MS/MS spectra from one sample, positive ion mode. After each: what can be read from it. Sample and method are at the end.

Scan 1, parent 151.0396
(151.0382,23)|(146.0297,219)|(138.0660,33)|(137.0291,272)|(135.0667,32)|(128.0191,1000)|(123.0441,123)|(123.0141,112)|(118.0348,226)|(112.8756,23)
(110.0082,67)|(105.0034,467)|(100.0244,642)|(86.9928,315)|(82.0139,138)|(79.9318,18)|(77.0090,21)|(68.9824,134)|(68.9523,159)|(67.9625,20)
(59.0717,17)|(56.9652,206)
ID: Losses from the precursor: CO to 123.0441. Low-mass fragments fit 123.0441 C7H7O2+. Elutes at 5.3 min.

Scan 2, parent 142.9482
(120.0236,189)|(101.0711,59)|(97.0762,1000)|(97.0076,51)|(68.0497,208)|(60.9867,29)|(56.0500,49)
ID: Unknown. Elutes at 1.4 min.

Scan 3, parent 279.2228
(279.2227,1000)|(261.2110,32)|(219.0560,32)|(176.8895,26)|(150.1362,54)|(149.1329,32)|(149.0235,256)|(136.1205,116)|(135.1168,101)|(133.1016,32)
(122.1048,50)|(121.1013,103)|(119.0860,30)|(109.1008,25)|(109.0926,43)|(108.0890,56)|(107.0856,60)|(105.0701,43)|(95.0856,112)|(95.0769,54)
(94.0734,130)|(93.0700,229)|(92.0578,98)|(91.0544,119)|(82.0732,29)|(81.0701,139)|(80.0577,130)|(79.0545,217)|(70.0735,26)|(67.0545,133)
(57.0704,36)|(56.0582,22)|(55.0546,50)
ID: Low-mass fragments fit 79.0545 C6H7+, 67.0545 C5H7+, 57.0704 C4H9+, 55.0546 C4H7+. Elutes at 17.9 min.

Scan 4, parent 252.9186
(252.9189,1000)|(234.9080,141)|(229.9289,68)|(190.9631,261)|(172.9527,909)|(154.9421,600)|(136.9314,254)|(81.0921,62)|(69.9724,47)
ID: Likely inorganic or metal-containing ion. Estimated probability 0.80. Elutes at 1.4 min.

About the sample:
Species: Camellia sinensis
MS platform: Thermo Q-Exactive Focus
Study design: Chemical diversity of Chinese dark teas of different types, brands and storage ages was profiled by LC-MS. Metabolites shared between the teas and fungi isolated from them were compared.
Material: dark tea leaves
Time: 4 years storage
Factory: Yunnan Menghai Tea Factory
Treatment: Pu-erh tea
Data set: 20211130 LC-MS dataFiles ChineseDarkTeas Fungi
